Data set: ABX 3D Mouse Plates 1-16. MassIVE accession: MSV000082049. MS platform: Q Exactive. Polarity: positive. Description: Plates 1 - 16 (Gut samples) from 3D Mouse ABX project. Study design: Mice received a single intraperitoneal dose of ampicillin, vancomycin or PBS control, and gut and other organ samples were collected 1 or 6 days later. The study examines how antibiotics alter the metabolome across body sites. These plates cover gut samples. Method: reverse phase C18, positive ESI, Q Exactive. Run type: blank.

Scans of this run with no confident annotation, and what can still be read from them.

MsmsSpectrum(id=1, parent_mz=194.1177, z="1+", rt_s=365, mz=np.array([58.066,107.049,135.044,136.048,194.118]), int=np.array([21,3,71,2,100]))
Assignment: Tentatively (4-carboxyphenyl)methyl-trimethylazanium, C[N+](C)(C)Cc1ccc(C(=O)O)cc1 (C11H16NO2, [M]+).
Annotated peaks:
- m/z 194.118 precursor
- m/z 135.044 C8H7O2+ (loss of C3H9N)
- m/z 107.049 C7H7O+ (loss of C4H9NO)
- m/z 58.066 C3H8N+
Chance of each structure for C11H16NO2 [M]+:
- (4-carboxyphenyl)methyl-trimethylazanium, C[N+](C)(C)Cc1ccc(C(=O)O)cc1 58%
- (3-carboxyphenyl)methyl-trimethylazanium, C[N+](C)(C)Cc1cccc(C(=O)O)c1 6%
- other 36%

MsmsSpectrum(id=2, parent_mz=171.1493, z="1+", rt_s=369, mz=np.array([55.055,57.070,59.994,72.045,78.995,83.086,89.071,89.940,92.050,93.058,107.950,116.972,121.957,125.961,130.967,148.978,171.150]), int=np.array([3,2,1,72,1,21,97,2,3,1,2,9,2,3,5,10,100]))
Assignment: Tentatively 3-Cyclohexyl-1,1-dimethylurea, CN(C)C(=O)NC1CCCCC1 (C9H18N2O, [M+H]+).
Annotated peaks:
- m/z 171.150 precursor
- m/z 89.071 C3H9N2O+ (loss of C6H10)
- m/z 83.086 C6H11+ (loss of C3H8N2O)
- m/z 72.045 C3H6NO+ (loss of C6H13N)
Chance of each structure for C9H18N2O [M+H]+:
- 3-Cyclohexyl-1,1-dimethylurea, CN(C)C(=O)NC1CCCCC1 58%
- other 42%

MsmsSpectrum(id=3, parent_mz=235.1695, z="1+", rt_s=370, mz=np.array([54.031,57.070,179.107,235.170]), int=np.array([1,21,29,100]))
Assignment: [M+H]+ of C15H22O2; a weak lead is 3,5-Ditert-butyl-4-hydroxybenzaldehyde, CC(C)(C)c1cc(C=O)cc(C(C)(C)C)c1O or something close to it.
Annotated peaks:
- m/z 235.170 precursor
- m/z 179.107 C11H15O2+ (loss of C4H8)
- m/z 57.070 C4H9+
Chance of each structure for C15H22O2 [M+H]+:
- 3,5-Ditert-butyl-4-hydroxybenzaldehyde, CC(C)(C)c1cc(C=O)cc(C(C)(C)C)c1O 49%
- 3,5-Di-tert-butylsalicylaldehyde, CC(C)(C)c1cc(C=O)c(O)c(C(C)(C)C)c1 13%
- [2,6-di(butan-2-yl)phenyl] formate, CCC(C)c1cccc(C(C)CC)c1OC=O 4%
- other 34%

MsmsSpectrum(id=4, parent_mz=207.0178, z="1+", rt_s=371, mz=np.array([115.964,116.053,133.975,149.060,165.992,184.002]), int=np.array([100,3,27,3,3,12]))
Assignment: Reads as inorganic or metal-containing ion.

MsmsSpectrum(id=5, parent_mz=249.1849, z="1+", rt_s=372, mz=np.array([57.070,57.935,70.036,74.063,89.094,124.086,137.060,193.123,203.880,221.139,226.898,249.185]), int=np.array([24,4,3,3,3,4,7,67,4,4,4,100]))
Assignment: [M+H]+ of C16H24O2, probably 3',5'-Bis(tert-butyl)-4'-hydroxyacetophenone, CC(=O)c1cc(C(C)(C)C)c(O)c(C(C)(C)C)c1.
Annotated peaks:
- m/z 249.185 precursor
- m/z 193.123 C12H17O2+ from *c1cc(C(C)=O)cc(C(C)(C)C)c1O
- m/z 137.060 C8H9O2+
- m/z 57.070 C4H9+ from *C(C)(C)C
Chance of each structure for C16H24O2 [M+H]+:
- 3',5'-Bis(tert-butyl)-4'-hydroxyacetophenone, CC(=O)c1cc(C(C)(C)C)c(O)c(C(C)(C)C)c1 74%
- 1-(3,5-ditert-butyl-2-hydroxyphenyl)ethanone, CC(=O)c1cc(C(C)(C)C)cc(C(C)(C)C)c1O 3%
- 7-tert-butyl-2,2,8-trimethyl-3,4-dihydrochromen-6-ol, Cc1c2c(cc(O)c1C(C)(C)C)CCC(C)(C)O2 3%
- other 20%

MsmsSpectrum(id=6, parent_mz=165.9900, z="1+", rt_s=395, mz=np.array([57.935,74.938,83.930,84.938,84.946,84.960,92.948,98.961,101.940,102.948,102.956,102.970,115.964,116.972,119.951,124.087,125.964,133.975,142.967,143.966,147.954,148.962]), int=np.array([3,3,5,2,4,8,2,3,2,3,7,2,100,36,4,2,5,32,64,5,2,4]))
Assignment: Reads as inorganic or metal-containing ion.

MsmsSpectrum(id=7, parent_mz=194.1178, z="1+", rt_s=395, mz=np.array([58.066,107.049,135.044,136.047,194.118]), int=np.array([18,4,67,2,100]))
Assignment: Tentatively (4-carboxyphenyl)methyl-trimethylazanium, C[N+](C)(C)Cc1ccc(C(=O)O)cc1 (C11H16NO2, [M]+).
Annotated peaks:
- m/z 194.118 precursor
- m/z 135.044 C8H7O2+ (loss of C3H9N)
- m/z 107.049 C7H7O+ (loss of C4H9NO)
- m/z 58.066 C3H8N+
Chance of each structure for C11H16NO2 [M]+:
- (4-carboxyphenyl)methyl-trimethylazanium, C[N+](C)(C)Cc1ccc(C(=O)O)cc1 58%
- (3-carboxyphenyl)methyl-trimethylazanium, C[N+](C)(C)Cc1cccc(C(=O)O)c1 6%
- other 36%

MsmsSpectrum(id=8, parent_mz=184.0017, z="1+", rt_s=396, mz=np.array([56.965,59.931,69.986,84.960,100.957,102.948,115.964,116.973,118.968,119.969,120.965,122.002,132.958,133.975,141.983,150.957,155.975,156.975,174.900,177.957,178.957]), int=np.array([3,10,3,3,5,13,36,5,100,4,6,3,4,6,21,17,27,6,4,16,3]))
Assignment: Reads as inorganic or metal-containing ion.

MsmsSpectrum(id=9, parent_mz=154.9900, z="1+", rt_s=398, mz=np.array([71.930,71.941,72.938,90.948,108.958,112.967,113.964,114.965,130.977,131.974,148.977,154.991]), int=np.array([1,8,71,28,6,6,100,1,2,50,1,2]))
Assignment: Reads as inorganic or metal-containing ion.

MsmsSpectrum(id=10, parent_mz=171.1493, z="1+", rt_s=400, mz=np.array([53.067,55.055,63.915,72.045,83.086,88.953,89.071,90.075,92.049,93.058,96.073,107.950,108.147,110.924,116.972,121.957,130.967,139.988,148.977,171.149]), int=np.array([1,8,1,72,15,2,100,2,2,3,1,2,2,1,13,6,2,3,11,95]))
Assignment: Tentatively 3-Cyclohexyl-1,1-dimethylurea, CN(C)C(=O)NC1CCCCC1 (C9H18N2O, [M+H]+).
Annotated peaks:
- m/z 171.149 precursor
- m/z 89.071 C3H9N2O+ (loss of C6H10)
- m/z 83.086 C6H11+ (loss of C3H8N2O)
- m/z 72.045 C3H6NO+ (loss of C6H13N)
- m/z 55.055 C4H7+
Chance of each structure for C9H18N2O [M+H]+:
- 3-Cyclohexyl-1,1-dimethylurea, CN(C)C(=O)NC1CCCCC1 58%
- other 42%

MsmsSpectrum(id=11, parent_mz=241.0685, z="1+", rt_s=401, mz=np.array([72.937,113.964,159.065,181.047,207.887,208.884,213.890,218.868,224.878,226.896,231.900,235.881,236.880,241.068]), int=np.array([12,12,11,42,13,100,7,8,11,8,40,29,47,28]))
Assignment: Ion formula C9H14NaO6+; adduct and structure open. Much of the strong signal is not assigned to this ion.

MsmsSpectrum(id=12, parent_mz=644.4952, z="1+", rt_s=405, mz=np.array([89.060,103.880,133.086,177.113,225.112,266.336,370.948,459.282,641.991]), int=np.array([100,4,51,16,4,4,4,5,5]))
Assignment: Ion C32H70NO11+, likely [M+NH4]+ of C32H66O11; structure open. Class: Organooxygen compounds.
Annotated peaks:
- m/z 459.282 C20H43O11+
- m/z 177.113 C8H17O4+
- m/z 133.086 C6H13O3+
- m/z 89.060 C4H9O2+
Chance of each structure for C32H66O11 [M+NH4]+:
- CCCCCCCCCCCCOCCOCCOCCOCCOCCOCCOCCOCCOCCOCCO 37%
- CC(C)CC(C)CC(CC(C)C)OCCOCCOCCOCCOCCOCCOCCOCCOCCOCCO 6%
- CCCCCCCCCCC(C)OCCOCCOCCOCCOCCOCCOCCOCCOCCOCCO (in silico) 4%
- other 53%

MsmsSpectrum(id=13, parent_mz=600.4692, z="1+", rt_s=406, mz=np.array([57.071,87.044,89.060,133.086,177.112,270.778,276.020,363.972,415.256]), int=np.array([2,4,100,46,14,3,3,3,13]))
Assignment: Likely Polidocanol, CCCCCCCCCCCCOCCOCCOCCOCCOCCOCCOCCOCCOCCO or a close isomer (C30H62O10, [M+NH4]+).
Annotated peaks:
- m/z 415.256 C18H39O10+
- m/z 177.112 C8H17O4+
- m/z 133.086 C6H13O3+
- m/z 89.060 C4H9O2+
Chance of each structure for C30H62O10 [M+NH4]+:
- Polidocanol, CCCCCCCCCCCCOCCOCCOCCOCCOCCOCCOCCOCCOCCO 87%
- other 13%

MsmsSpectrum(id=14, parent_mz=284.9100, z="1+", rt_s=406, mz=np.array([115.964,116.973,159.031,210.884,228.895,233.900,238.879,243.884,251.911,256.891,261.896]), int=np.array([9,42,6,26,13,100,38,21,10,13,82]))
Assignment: Reads as inorganic or metal-containing ion.

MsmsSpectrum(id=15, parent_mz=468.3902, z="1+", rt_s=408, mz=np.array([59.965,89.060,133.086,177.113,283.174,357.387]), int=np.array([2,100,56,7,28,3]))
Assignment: Ion C24H54NO7+, likely [M+NH4]+ of C24H50O7; structure open. Class: Organooxygen compounds.
Annotated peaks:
- m/z 283.174 C12H27O7+
Chance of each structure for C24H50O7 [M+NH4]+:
- Hexaethylene glycol monododecyl ether, CCCCCCCCCCCCOCCOCCOCCOCCOCCOCCO 15%
- CCCCCCCCCCC(C)OCCOCCOCCOCCOCCOCCO (in silico) 5%
- CCCCCCCC(CCCC)OCCOCCOCCOCCOCCOCCO 4%
- other 76%

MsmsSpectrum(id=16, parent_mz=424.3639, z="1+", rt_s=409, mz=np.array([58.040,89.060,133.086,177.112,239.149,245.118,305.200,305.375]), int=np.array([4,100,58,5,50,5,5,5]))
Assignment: Likely Laureth-5, CCCCCCCCCCCCOCCOCCOCCOCCOCCO or a close isomer (C22H46O6, [M+NH4]+).
Annotated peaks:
- m/z 239.149 C10H23O6+
Chance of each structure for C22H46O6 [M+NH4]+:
- Laureth-5, CCCCCCCCCCCCOCCOCCOCCOCCOCCO 48%
- CCCCCCCCCCC(C)OCCOCCOCCOCCOCCO 17%
- CCCCCCCCCC(CC)OCCOCCOCCOCCOCCO 9%
- CCCCCCCC(CCCC)OCCOCCOCCOCCOCCO 4%
- other 22%

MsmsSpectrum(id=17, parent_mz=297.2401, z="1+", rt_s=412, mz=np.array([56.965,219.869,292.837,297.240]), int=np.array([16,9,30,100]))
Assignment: Reads as inorganic or metal-containing ion. A better scan would help confirm this.

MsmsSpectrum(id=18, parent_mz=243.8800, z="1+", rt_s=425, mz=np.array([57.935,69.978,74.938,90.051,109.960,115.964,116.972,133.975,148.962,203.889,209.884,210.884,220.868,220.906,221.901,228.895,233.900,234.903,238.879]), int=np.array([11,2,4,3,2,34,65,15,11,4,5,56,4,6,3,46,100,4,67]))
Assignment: Reads as inorganic or metal-containing ion.

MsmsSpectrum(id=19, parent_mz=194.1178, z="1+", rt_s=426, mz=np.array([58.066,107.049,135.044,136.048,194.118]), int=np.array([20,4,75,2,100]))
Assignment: Tentatively (4-carboxyphenyl)methyl-trimethylazanium, C[N+](C)(C)Cc1ccc(C(=O)O)cc1 (C11H16NO2, [M]+).
Annotated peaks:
- m/z 194.118 precursor
- m/z 135.044 C8H7O2+ (loss of C3H9N)
- m/z 107.049 C7H7O+ (loss of C4H9NO)
- m/z 58.066 C3H8N+
Chance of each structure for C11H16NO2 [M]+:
- (4-carboxyphenyl)methyl-trimethylazanium, C[N+](C)(C)Cc1ccc(C(=O)O)cc1 58%
- (3-carboxyphenyl)methyl-trimethylazanium, C[N+](C)(C)Cc1cccc(C(=O)O)c1 6%
- other 36%

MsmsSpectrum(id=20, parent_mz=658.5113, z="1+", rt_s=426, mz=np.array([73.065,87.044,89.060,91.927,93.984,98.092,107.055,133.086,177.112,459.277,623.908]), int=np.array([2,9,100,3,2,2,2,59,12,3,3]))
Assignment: Ion C33H72NO11+, likely [M+NH4]+ of C33H68O11; structure open.
Annotated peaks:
- m/z 177.112 C8H17O4+
- m/z 133.086 C6H13O3+
- m/z 89.060 C4H9O2+
- m/z 87.044 C4H7O2+
Chance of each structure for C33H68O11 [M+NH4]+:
- C13-Alcohol-10-ethoxylate, CCCCCCCCCCCCCOCCOCCOCCOCCOCCOCCOCCOCCOCCOCCO 23%
- CCCCCCCCCCCC(C)OCCOCCOCCOCCOCCOCCOCCOCCOCCOCCO 20%
- CC(C)CCCCCCCCCCOCCOCCOCCOCCOCCOCCOCCOCCOCCOCCO 5%
- other 52%

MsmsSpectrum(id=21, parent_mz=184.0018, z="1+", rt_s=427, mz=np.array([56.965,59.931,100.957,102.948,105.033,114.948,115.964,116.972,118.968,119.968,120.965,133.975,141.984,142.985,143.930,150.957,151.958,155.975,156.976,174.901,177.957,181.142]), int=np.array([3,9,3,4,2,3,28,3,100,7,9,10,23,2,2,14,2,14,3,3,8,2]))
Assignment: Reads as inorganic or metal-containing ion.

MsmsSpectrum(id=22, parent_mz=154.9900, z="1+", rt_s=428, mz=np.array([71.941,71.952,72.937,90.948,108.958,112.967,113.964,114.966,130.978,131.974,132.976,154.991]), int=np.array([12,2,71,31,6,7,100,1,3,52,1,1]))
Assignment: Reads as inorganic or metal-containing ion.
